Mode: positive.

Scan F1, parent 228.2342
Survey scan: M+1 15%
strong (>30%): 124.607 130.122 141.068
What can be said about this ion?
The ion is C14H30NO+. A better scan would help confirm this. Much of the strong signal is not assigned to this ion. tR 111 s. Collision energy 20.

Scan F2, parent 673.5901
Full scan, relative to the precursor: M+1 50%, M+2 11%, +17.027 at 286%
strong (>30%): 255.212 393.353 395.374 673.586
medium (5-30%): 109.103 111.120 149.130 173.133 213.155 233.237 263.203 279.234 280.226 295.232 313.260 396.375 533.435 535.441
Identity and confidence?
Tentatively the lipid CE 20:4 (C47H76O2, [M+H]+). This ion alone may not settle the call. Confidence 0.51. tR 523 s. Collision energy 20.
Peak assignments: 109.103 C8H13+ | 173.133 C13H17+ | 255.212 C19H27+ | 263.203 C17H27O2+ | 279.234 C18H31O2+ | 393.353 C29H45+ | 533.435 C37H57O2+ | 673.586 C47H77O2+ (precursor)

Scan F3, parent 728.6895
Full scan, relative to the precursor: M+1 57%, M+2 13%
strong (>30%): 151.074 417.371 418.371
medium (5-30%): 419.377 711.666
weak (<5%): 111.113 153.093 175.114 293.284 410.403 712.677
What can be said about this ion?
Best ion formula, uncertain: C48H90NO3+. Confidence 0.85. tR 562 s. Collision energy 20.
Peak assignments: 151.074 C9H11O2+ | 417.371 C28H49O2+ | 418.371 C27H48NO2+ | 711.666 C48H87O3+ loss of NH3

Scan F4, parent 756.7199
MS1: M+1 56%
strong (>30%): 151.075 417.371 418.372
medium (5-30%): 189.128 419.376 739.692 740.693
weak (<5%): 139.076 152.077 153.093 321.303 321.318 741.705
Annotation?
Ion C50H94NO3+, likely [M+NH4]+ of C50H90O3; structure open. Confidence 0.75. tR 595 s. Collision energy 20.
Peak assignments: 139.076 C8H11O2+ | 151.075 C9H11O2+ | 189.128 C13H17O+ | 417.371 C28H49O2+ | 739.692 C50H91O3+ loss of NH3 | 740.693 C49H90NO3+ loss of CH4
Structure candidates for C50H90O3 [M+NH4]+, most likely first: CCCCCCCCCCCCCCCCCCCCCC(=O)Oc1cc2c(c(C)c1C)OC(C)(CCCC(C)CCCC(C)CCCC(C)C)CC2 (in silico), p=12% | CCCCCCCCCCCCCCCCCCCCCC(=O)Oc1cc(C)c2c(c1C)CCC(C)(CCCC(C)CCCC(C)CCCC(C)C)O2 (in silico), p=6% | not listed, p=82%

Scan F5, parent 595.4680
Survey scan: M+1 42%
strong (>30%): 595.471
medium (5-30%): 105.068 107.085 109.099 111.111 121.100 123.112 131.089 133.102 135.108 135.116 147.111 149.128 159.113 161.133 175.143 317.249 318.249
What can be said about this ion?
Best ion formula, uncertain: C39H63O4+. This ion alone may not settle the call. tR 209 s. Collision energy 20.

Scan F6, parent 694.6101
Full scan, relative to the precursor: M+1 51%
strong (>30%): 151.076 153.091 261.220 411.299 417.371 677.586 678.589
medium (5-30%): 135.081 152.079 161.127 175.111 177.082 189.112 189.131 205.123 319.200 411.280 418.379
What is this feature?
Mass differences fit NH3 to 677.586. tR 461 s. Collision energy 20.

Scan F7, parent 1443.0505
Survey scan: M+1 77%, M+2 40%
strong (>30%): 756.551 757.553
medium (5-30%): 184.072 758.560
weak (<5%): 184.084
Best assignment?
Best ion formula, uncertain: C80H150NO16P2+. This ion alone may not settle the call. Much of the strong signal is not assigned to this ion. tR 245 s. Collision energy 20.

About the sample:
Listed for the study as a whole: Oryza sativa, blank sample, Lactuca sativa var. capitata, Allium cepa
Instrument: Waters Xevo G2 Q-Tof
Sample metadata: organism: Cucurbita pepo var. melopepo; tissue: pericarp
Title: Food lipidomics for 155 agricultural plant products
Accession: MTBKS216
